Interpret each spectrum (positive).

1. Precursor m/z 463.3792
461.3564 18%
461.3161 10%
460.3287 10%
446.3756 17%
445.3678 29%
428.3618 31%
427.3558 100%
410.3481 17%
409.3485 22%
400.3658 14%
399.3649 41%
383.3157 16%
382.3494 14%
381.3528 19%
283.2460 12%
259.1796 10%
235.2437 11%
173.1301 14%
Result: Best ion formula, uncertain: C29H51O4+. Retention 346 s.
Assigned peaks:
  173.1301 C13H17+
  381.3528 C28H45+ (loss of CH6O4)
  383.3157 C23H43O4+ (loss of C6H8)
  409.3485 C29H45O+ (loss of 3 H2O)
  427.3558 C29H47O2+ (loss of 2 H2O)
  445.3678 C29H49O3+ (loss of H2O)

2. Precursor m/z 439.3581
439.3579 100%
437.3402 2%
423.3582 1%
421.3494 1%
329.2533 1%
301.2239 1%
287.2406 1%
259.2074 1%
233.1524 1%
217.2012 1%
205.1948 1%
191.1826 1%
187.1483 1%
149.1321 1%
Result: Best ion formula, uncertain: C30H47O2+. Retention 350 s.

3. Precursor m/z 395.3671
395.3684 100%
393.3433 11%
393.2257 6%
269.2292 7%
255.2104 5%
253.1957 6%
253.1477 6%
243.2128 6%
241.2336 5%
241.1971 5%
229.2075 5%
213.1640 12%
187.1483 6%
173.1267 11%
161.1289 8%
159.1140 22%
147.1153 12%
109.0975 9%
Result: Best ion formula, uncertain: C29H47+. Retention 340 s.

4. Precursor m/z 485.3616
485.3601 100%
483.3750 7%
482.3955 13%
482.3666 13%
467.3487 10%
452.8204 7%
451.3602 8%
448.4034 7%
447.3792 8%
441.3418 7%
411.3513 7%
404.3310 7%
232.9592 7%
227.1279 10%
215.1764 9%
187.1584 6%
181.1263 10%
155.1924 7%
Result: Best ion formula, uncertain: C31H49O4+. Retention 337 s.

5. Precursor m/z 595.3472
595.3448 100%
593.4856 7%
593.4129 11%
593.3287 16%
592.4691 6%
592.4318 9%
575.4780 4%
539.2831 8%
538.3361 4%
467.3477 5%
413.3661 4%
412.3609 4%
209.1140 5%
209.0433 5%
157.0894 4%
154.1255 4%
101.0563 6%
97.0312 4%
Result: Best ion formula, uncertain: C30H52NaO10+. Another ion of the same compound would help confirm this. Retention 336 s.

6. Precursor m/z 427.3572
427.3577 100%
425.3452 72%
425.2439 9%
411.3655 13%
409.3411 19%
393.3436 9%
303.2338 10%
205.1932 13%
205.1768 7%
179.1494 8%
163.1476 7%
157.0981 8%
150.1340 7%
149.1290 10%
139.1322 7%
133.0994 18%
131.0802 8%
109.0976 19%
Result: Best ion formula, uncertain: C29H47O2+. Retention 342 s.

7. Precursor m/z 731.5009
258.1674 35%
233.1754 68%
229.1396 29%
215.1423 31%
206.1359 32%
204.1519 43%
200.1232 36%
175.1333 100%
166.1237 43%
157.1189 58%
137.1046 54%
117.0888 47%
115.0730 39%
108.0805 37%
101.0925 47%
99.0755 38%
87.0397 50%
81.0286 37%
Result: Best ion formula, uncertain: C41H73NaO7P+. Another ion of the same compound would help confirm this. Some main peaks are unassigned, so the spectrum may be mixed. Retention 368 s.

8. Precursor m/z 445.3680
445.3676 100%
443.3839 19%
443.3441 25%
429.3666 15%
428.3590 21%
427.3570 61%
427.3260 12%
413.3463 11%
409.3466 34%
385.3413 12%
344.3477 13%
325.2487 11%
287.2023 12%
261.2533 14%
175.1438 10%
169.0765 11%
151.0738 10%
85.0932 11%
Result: Best ion formula, uncertain: C29H49O3+. Retention 336 s.

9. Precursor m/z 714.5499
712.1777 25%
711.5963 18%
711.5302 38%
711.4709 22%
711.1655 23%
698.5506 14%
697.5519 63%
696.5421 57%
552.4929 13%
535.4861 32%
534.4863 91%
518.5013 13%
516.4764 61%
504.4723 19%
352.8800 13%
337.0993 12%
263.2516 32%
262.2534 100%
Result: Probably HexCer 34:2;O3, C40H75NO9, as [M+H]+. Retention 363 s.
Assigned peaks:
  262.2534 C18H32N+
  504.4723 C33H62NO2+
  516.4764 C34H62NO2+ (loss of C6H14O7)
  534.4863 C34H64NO3+ (loss of C6H12O6)
  535.4861 C38H63O+ (loss of C2H13NO8)
  552.4929 C34H66NO4+ (loss of C6H10O5)
  696.5421 C40H74NO8+ (loss of H2O)

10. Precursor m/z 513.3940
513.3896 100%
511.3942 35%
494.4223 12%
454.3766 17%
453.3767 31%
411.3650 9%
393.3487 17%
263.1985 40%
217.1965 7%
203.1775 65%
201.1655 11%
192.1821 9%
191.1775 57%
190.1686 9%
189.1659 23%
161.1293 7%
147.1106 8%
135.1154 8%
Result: Composition C33H53O4+; not identified further. This scan alone may not settle the call. Retention 342 s.
Assigned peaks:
  135.1154 C10H15+
  191.1775 C14H23+
  203.1775 C15H23+
  263.1985 C17H27O2+
  393.3487 C29H45+ (loss of C4H8O4)
  513.3896 C33H53O4+ precursor

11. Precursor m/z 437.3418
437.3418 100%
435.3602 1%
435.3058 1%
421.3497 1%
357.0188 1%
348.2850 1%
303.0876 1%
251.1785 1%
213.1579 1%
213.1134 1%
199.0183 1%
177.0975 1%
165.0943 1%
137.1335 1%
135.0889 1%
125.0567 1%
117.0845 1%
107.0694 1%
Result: Best ion formula, uncertain: C30H45O2+. This scan alone may not settle the call. Retention 344 s.

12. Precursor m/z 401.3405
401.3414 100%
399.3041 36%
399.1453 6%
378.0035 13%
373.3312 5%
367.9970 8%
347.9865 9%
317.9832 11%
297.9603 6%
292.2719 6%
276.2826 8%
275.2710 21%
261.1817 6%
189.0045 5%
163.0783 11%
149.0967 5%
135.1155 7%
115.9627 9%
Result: Composition C27H45O2+; not identified further. This scan alone may not settle the call. Retention 362 s.

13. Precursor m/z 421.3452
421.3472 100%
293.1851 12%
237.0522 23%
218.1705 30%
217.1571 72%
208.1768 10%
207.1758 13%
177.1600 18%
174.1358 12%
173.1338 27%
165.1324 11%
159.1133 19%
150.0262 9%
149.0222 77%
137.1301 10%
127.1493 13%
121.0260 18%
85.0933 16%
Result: Best ion formula, uncertain: C30H45O+. This scan alone may not settle the call. Some main peaks are unassigned, so the spectrum may be mixed. Retention 371 s.

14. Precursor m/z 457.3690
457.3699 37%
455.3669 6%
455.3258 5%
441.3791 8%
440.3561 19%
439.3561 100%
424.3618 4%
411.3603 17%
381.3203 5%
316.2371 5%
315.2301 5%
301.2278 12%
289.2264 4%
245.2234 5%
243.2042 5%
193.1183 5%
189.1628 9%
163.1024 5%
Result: C30H49O3+; most likely C30H48O3 as [M+H]+. No structure assigned. Retention 346 s.
Assigned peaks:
  189.1628 C14H21+
  245.2234 C18H29+
  315.2301 C21H31O2+ (loss of C9H18O)
  411.3603 C29H47O+ (loss of CH2O2)
  439.3561 C30H47O2+ (loss of H2O)

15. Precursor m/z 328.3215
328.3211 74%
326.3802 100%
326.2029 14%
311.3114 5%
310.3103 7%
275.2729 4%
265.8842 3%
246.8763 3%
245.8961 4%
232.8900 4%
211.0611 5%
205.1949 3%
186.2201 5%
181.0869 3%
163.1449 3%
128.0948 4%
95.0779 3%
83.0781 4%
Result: Best ion formula, uncertain: C20H42NO2+. Some main peaks are unassigned, so the spectrum may be mixed. Retention 334 s.

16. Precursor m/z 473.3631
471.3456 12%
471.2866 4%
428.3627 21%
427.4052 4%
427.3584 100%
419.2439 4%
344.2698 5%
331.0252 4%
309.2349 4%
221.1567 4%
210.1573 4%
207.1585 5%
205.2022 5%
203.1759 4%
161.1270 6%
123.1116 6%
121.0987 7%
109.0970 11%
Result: C30H49O4+; most likely C30H48O4 as [M+H]+. No structure assigned. Retention 341 s.
Assigned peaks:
  207.1585 C10H23O4+
  427.3584 C29H47O2+ (loss of CH2O2)

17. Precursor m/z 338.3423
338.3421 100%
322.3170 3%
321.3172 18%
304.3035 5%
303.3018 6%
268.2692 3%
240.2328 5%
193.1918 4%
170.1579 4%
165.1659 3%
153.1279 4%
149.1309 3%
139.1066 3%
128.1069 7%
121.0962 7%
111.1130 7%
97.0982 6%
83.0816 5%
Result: Probably FA 22:1 amide, C22H43NO, as [M+H]+. Retention 357 s.

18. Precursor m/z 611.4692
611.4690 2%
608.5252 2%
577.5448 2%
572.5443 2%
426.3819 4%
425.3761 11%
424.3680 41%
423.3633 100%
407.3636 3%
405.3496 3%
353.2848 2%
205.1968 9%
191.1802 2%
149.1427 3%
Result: C39H63O5+; most likely C39H62O5 as [M+H]+. No structure assigned. Retention 371 s.
Assigned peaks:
  423.3633 C30H47O+ (loss of C9H16O4)
  425.3761 C30H49O+ (loss of C9H14O4)
  611.4690 C39H63O5+ precursor

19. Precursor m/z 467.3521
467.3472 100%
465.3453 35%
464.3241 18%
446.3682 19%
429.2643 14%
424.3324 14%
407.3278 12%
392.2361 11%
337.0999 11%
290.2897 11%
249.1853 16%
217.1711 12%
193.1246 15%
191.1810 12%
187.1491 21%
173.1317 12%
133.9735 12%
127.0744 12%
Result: Best ion formula, uncertain: C31H47O3+. This scan alone may not settle the call. Retention 335 s.

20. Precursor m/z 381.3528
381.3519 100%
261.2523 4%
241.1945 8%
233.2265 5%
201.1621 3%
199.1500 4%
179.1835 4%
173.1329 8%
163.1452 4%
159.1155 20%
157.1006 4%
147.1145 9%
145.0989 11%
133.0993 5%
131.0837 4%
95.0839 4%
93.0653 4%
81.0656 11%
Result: Best ion formula, uncertain: C28H45+. Retention 348 s.
Assigned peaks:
  95.0839 C7H11+
  131.0837 C10H11+
  133.0993 C10H13+
  145.0989 C11H13+
  147.1145 C11H15+
  157.1006 C12H13+
  159.1155 C12H15+
  173.1329 C13H17+
  201.1621 C15H21+ (loss of C13H24)
  233.2265 C17H29+ (loss of C11H16)
  241.1945 C18H25+ (loss of C10H20)
  381.3519 C28H45+ precursor

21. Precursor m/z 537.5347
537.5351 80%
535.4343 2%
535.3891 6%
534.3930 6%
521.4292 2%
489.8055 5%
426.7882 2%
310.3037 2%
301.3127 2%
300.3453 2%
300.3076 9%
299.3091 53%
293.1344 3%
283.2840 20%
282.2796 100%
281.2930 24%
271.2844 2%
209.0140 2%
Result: Tentatively N-[2-(hexadecanoylamino)ethyl]hexadecanamide, CCCCCCCCCCCCCCCC(=O)NCCNC(=O)CCCCCCCCCCCCCCC or a related isomer (C34H68N2O2, [M+H]+). This scan alone may not settle the call. Retention 359 s.
Assigned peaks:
  281.2930 C18H37N2+
  282.2796 C18H36NO+
  537.5351 C34H69N2O2+ precursor
Chance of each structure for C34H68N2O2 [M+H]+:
  N-[2-(hexadecanoylamino)ethyl]hexadecanamide, CCCCCCCCCCCCCCCC(=O)NCCNC(=O)CCCCCCCCCCCCCCC, p=0.62
  not listed, p=0.38

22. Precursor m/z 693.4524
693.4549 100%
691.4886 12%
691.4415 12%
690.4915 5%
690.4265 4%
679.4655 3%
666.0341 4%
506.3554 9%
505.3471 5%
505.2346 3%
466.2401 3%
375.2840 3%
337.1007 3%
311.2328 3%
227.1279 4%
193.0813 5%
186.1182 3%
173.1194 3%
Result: Composition C37H66NaO10+; not identified further. Another ion of the same compound would help confirm this. Retention 344 s.

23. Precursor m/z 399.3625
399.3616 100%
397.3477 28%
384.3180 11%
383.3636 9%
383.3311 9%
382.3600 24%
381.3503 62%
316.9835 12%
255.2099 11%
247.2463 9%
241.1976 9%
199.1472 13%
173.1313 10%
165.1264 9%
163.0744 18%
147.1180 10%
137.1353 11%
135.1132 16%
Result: Best ion formula, uncertain: C28H47O+. Retention 349 s.

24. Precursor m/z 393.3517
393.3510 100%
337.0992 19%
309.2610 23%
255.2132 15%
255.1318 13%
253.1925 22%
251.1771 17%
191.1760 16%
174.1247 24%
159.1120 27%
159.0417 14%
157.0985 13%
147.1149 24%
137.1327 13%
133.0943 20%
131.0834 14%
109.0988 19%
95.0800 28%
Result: Composition C29H45+; not identified further. This scan alone may not settle the call. Some main peaks are unassigned, so the spectrum may be mixed. Retention 345 s.

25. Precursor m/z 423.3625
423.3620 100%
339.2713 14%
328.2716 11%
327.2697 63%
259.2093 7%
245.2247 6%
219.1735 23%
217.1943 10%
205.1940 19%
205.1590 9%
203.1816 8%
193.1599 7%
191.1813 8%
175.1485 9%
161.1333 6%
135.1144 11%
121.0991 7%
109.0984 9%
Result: C30H47O+; most likely C30H46O as [M+H]+. No structure assigned. Retention 357 s.
Assigned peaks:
  121.0991 C9H13+
  161.1333 C12H17+
  175.1485 C13H19+
  193.1599 C13H21O+
  205.1590 C14H21O+
  205.1940 C15H25+
  217.1943 C16H25+
  219.1735 C15H23O+
  245.2247 C18H29+ (loss of C12H18O)
  327.2697 C23H35O+ (loss of C7H12)
  423.3620 C30H47O+ precursor

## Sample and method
Species: Homo sapiens
Instrument: maXis
Study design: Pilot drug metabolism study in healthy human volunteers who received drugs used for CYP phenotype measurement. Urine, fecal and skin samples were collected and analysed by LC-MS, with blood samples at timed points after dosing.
Clinical group: healthy
Material: skin
Study: DrugMetabolism
Tags: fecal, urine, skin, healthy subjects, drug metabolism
